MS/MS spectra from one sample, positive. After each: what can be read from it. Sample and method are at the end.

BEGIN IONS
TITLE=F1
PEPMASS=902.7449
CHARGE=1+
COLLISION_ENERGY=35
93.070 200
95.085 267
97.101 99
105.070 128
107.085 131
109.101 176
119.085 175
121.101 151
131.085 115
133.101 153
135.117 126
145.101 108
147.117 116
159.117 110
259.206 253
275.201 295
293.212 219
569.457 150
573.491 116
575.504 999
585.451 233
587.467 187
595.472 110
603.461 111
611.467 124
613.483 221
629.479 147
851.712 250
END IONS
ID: Ion formula probably C55H100NO8+. It comes off at 587 s.
Annotated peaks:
629.479 C39H65O6+
613.483 C39H65O5+
603.461 C37H63O6+
587.467 C37H63O5+
585.451 C37H61O5+
575.504 C37H67O4+
569.457 C37H61O4+
293.212 C18H29O3+
275.201 C18H27O2+
259.206 C18H27O+
159.117 C12H15+
147.117 C11H15+
145.101 C11H13+
135.117 C10H15+
131.085 C10H11+
121.101 C9H13+
119.085 C9H11+
109.101 C8H13+
107.085 C8H11+
105.070 C8H9+
97.101 C7H13+
95.085 C7H11+
93.070 C7H9+

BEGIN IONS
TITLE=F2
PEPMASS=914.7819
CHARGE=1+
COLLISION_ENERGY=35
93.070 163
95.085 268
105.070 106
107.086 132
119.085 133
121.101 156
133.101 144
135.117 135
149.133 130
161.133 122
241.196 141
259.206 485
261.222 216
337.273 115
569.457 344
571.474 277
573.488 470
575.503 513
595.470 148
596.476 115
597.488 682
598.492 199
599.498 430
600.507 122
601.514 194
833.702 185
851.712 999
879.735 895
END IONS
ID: C57H104NO7+; most likely C57H100O7 as [M+NH4]+. No structure assigned. Class: Glycerolipids. It comes off at 591 s.
Annotated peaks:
851.712 C55H95O6+
833.702 C55H93O5+
597.488 C39H65O4+
575.503 C37H67O4+
573.488 C37H65O4+
571.474 C37H63O4+
569.457 C37H61O4+
337.273 C21H37O3+
261.222 C18H29O+
259.206 C18H27O+
241.196 C18H25+
161.133 C12H17+
149.133 C11H17+
135.117 C10H15+
121.101 C9H13+
119.085 C9H11+
107.086 C8H11+
105.070 C8H9+
95.085 C7H11+
93.070 C7H9+

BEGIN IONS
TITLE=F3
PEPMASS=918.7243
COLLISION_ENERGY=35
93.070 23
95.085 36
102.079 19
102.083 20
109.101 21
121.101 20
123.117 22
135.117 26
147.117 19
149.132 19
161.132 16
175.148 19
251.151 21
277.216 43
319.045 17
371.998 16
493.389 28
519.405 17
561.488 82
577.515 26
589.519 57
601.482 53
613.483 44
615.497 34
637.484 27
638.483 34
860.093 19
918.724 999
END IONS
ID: Small ions: 161.132 C12H17+, 149.132 C11H17+, 147.117 C11H15+, 135.117 C10H15+, 123.117 C9H15+, 121.101 C9H13+, 109.101 C8H13+, 95.085 C7H11+, 93.070 C7H9+. No confident formula. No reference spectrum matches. The spectrum may be mixed. It comes off at 589 s.

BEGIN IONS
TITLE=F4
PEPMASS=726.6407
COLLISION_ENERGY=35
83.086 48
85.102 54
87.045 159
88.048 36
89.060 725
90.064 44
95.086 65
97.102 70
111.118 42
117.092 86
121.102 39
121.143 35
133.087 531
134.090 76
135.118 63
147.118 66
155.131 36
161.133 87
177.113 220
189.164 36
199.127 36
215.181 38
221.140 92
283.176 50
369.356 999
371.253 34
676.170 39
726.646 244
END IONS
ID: Small ions: 97.102 C7H13+, 95.086 C7H11+, 89.060 C4H9O2+, 87.045 C4H7O2+, 85.102 C6H13+. Possible markers: 89.060 (polyethylene glycol unit). No confident formula. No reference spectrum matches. The spectrum may be mixed. It comes off at 587 s.

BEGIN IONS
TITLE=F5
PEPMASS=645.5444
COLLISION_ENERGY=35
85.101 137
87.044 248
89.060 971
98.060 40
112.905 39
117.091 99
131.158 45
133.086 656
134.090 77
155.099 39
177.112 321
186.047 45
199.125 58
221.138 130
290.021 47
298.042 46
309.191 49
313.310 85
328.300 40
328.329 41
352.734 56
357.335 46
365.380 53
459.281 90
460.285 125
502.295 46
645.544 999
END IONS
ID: Ion formula probably C39H74NaO5+. The spectrum may be mixed. It comes off at 590 s.
Annotated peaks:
645.544 precursor
357.335 C22H45O3+
313.310 C20H41O2+
117.091 C6H13O2+
87.044 C4H7O2+
85.101 C6H13+

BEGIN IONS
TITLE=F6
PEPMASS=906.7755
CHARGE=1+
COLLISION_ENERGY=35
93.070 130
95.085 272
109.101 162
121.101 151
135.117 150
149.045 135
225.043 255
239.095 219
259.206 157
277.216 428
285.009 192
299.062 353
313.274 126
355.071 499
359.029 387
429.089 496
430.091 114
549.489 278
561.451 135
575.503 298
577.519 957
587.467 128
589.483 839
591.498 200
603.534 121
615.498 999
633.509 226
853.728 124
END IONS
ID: Composition C55H104NO8+; not identified further. Class: Glycerolipids. This scan alone may not settle the call. It comes off at 592 s.
Annotated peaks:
853.728 C55H97O6+
633.509 C39H69O6+
603.534 C39H71O4+
591.498 C37H67O5+
589.483 C37H65O5+
577.519 C37H69O4+
575.503 C37H67O4+
561.451 C35H61O5+
549.489 C35H65O4+
313.274 C19H37O3+
277.216 C18H29O2+
259.206 C18H27O+
149.045 C5H9O5+
135.117 C10H15+
121.101 C9H13+
109.101 C8H13+
95.085 C7H11+
93.070 C7H9+

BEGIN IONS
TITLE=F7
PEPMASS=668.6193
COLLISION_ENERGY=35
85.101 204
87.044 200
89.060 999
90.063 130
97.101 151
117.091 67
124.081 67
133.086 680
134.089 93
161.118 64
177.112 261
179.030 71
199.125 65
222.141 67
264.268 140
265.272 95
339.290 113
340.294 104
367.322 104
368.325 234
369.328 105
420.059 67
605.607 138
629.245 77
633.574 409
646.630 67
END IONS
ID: C41H82NO5+; most likely C41H78O5 as [M+NH4]+. No structure assigned. The spectrum may be mixed. It comes off at 589 s.
Annotated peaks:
367.322 C26H41N+•
339.290 C21H39O3+
264.268 C18H34N+
161.118 C8H17O3+
117.091 C6H13O2+
97.101 C7H13+
87.044 C4H7O2+
85.101 C6H13+

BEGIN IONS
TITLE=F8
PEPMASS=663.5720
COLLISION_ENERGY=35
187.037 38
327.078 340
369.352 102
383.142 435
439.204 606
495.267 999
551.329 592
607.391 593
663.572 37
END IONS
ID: Composition C45H75O3+; not identified further. This scan alone may not settle the call. Much of the strong signal is not assigned to this ion. The spectrum may be mixed. It comes off at 588 s.

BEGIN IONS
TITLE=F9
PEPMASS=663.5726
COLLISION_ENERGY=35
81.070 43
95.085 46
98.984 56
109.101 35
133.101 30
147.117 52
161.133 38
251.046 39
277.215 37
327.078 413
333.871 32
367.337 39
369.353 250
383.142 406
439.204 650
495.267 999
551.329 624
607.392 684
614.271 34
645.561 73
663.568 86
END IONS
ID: Composition C45H75O3+; not identified further. This scan alone may not settle the call. Much of the strong signal is not assigned to this ion. The spectrum may be mixed. It comes off at 591 s.

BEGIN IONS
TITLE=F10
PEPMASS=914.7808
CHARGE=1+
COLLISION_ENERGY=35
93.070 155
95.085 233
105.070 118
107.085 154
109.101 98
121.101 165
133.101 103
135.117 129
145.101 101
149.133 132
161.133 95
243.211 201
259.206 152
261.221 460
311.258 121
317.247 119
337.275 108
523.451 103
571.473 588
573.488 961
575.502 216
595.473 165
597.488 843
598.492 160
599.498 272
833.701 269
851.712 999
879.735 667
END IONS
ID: C57H104NO7+; most likely C57H100O7 as [M+NH4]+. No structure assigned. Class: Glycerolipids. It comes off at 588 s.
Annotated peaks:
851.712 C55H95O6+
833.701 C55H93O5+
597.488 C39H65O4+
575.502 C37H67O4+
573.488 C37H65O4+
571.473 C37H63O4+
523.451 C36H59O2+
337.275 C21H37O3+
317.247 C21H33O2+
311.258 C19H35O3+
261.221 C18H29O+
259.206 C18H27O+
243.211 C18H27+
161.133 C12H17+
149.133 C11H17+
145.101 C11H13+
135.117 C10H15+
121.101 C9H13+
109.101 C8H13+
107.085 C8H11+
105.070 C8H9+
95.085 C7H11+
93.070 C7H9+

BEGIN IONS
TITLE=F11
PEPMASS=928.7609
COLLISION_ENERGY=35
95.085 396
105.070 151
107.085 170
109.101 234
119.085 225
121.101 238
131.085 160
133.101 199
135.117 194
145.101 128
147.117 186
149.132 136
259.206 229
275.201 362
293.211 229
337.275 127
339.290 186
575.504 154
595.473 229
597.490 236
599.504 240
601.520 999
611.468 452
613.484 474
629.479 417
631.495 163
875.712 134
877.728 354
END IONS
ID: Ion formula probably C57H102NO8+. It comes off at 589 s.
Annotated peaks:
875.712 C57H95O6+
631.495 C39H67O6+
629.479 C39H65O6+
613.484 C39H65O5+
611.468 C39H63O5+
601.520 C39H69O4+
599.504 C39H67O4+
597.490 C39H65O4+
595.473 C39H63O4+
575.504 C37H67O4+
339.290 C21H39O3+
337.275 C21H37O3+
293.211 C18H29O3+
275.201 C18H27O2+
259.206 C18H27O+
149.132 C11H17+
147.117 C11H15+
145.101 C11H13+
135.117 C10H15+
131.085 C10H11+
121.101 C9H13+
119.085 C9H11+
109.101 C8H13+
107.085 C8H11+
105.070 C8H9+
95.085 C7H11+

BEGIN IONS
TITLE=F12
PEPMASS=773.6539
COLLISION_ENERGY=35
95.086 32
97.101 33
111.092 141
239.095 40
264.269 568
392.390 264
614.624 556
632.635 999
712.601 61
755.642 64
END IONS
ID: Likely the lipid PE-Cer 42:1;O2 (C44H89N2O6P, [M+H]+). It comes off at 587 s.
Annotated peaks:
755.642 C44H88N2O5P+
712.601 C42H83NO5P+
632.635 C42H82NO2+
614.624 C42H80NO+
392.390 C26H50NO+
264.269 C18H34N+
111.092 C6H11N2+

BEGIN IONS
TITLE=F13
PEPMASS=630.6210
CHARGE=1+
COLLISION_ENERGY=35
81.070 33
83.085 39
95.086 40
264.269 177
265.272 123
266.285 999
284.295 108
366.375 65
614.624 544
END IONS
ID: C42H80NO2+; most likely C42H81NO3 as [M+H-H2O]+. No structure assigned. It comes off at 589 s.
Structure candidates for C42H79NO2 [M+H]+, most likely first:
N-(3-hydroxyoctadec-4-en-2-yl)tetracosa-2,4-dienamide, CCCCCCCCCCCCCC=CC(O)C(C)NC(=O)C=CC=CCCCCCCCCCCCCCCCCCCC, p=0.06
something else, p=0.94
Annotated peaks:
284.295 C18H38NO+
266.285 C18H36N+
264.269 C18H34N+
95.086 C7H11+

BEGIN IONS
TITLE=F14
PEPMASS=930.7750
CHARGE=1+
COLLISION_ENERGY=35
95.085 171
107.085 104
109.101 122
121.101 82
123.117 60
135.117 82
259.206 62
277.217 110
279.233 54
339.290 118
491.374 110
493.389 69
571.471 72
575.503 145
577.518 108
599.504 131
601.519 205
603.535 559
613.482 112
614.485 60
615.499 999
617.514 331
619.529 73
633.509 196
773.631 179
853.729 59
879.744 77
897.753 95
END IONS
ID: Ion formula probably C57H104NO8+. It comes off at 590 s.
Annotated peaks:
853.729 C55H97O6+
773.631 C48H85O7+
633.509 C39H69O6+
619.529 C39H71O5+
617.514 C39H69O5+
615.499 C39H67O5+
613.482 C39H65O5+
603.535 C39H71O4+
601.519 C39H69O4+
599.504 C39H67O4+
577.518 C37H69O4+
575.503 C37H67O4+
571.471 C37H63O4+
493.389 C30H53O5+
491.374 C30H51O5+
339.290 C21H39O3+
279.233 C18H31O2+
277.217 C18H29O2+
259.206 C18H27O+
135.117 C10H15+
123.117 C9H15+
121.101 C9H13+
109.101 C8H13+
107.085 C8H11+
95.085 C7H11+

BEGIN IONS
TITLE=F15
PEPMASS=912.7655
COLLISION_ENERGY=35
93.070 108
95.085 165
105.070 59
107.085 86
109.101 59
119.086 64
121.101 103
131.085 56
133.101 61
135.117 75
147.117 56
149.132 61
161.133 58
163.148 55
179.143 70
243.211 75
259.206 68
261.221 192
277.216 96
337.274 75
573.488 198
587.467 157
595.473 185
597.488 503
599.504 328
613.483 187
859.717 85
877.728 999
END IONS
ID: Ion formula probably C57H102NO7+. It comes off at 588 s.
Annotated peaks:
877.728 C57H97O6+
859.717 C57H95O5+
613.483 C39H65O5+
599.504 C39H67O4+
597.488 C39H65O4+
595.473 C39H63O4+
587.467 C37H63O5+
573.488 C37H65O4+
337.274 C21H37O3+
277.216 C18H29O2+
261.221 C18H29O+
259.206 C18H27O+
243.211 C18H27+
179.143 C12H19O+
163.148 C12H19+
161.133 C12H17+
149.132 C11H17+
147.117 C11H15+
135.117 C10H15+
131.085 C10H11+
121.101 C9H13+
119.086 C9H11+
109.101 C8H13+
107.085 C8H11+
105.070 C8H9+
95.085 C7H11+
93.070 C7H9+

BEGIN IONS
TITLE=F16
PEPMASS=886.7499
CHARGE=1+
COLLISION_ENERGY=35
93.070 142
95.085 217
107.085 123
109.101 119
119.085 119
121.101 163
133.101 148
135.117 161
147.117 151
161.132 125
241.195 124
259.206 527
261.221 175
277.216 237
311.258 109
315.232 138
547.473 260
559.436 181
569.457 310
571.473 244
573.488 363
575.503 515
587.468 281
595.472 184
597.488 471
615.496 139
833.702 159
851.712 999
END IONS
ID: Ion formula probably C55H100NO7+. It comes off at 591 s.
Annotated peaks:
851.712 C55H95O6+
833.702 C55H93O5+
615.496 C39H67O5+
597.488 C39H65O4+
587.468 C37H63O5+
575.503 C37H67O4+
573.488 C37H65O4+
571.473 C37H63O4+
569.457 C37H61O4+
559.436 C35H59O5+
547.473 C35H63O4+
315.232 C21H31O2+
311.258 C19H35O3+
277.216 C18H29O2+
261.221 C18H29O+
259.206 C18H27O+
241.195 C18H25+
161.132 C12H17+
147.117 C11H15+
135.117 C10H15+
121.101 C9H13+
119.085 C9H11+
109.101 C8H13+
107.085 C8H11+
95.085 C7H11+
93.070 C7H9+

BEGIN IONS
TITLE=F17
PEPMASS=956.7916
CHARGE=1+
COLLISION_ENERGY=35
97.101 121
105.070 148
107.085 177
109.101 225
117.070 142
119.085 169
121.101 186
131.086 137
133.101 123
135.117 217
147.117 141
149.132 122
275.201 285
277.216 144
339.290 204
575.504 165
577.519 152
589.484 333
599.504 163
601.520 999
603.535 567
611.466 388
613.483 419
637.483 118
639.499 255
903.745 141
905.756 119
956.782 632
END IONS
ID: Small ions: 149.132 C11H17+, 147.117 C11H15+, 135.117 C10H15+, 131.086 C10H11+, 121.101 C9H13+, 119.085 C9H11+, 117.070 C9H9+, 109.101 C8H13+, 107.085 C8H11+, 105.070 C8H9+, 97.101 C7H13+. No confident formula. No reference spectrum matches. It comes off at 591 s.

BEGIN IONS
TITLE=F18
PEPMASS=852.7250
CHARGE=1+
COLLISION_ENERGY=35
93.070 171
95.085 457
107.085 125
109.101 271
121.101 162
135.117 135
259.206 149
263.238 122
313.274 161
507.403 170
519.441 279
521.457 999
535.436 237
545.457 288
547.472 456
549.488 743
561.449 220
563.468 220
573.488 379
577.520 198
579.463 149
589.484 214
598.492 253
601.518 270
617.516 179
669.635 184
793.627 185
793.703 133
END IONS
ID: Ion formula probably C51H98NO8+. It comes off at 589 s.
Annotated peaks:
579.463 C35H63O6+
577.520 C37H69O4+
563.468 C35H63O5+
549.488 C35H65O4+
547.472 C35H63O4+
535.436 C33H59O5+
521.457 C33H61O4+
519.441 C33H59O4+
507.403 C31H55O5+
313.274 C19H37O3+
263.238 C18H31O+
259.206 C18H27O+
135.117 C10H15+
121.101 C9H13+
109.101 C8H13+
107.085 C8H11+
95.085 C7H11+
93.070 C7H9+

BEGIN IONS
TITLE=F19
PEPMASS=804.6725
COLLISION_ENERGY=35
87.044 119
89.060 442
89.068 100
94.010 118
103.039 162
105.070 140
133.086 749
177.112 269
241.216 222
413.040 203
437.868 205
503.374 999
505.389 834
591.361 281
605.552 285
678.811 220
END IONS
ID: Ion formula probably C49H90NO7+. The spectrum may be mixed. It comes off at 591 s.
Annotated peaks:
605.552 C39H73O4+
505.389 C31H53O5+
503.374 C31H51O5+
241.216 C15H29O2+
105.070 C8H9+
103.039 C4H7O3+
87.044 C4H7O2+

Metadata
Species: Homo sapiens
Mass spectrometer: Obitrap ID-X Tribrid
Sample: decomposition stage: Fresh; time: 2-10 days (fresh, pre-placement); material: tibial bone; clinical group: deceased body donor; method: reversed-phase C18, positive ESI, lipidomics
Dataset: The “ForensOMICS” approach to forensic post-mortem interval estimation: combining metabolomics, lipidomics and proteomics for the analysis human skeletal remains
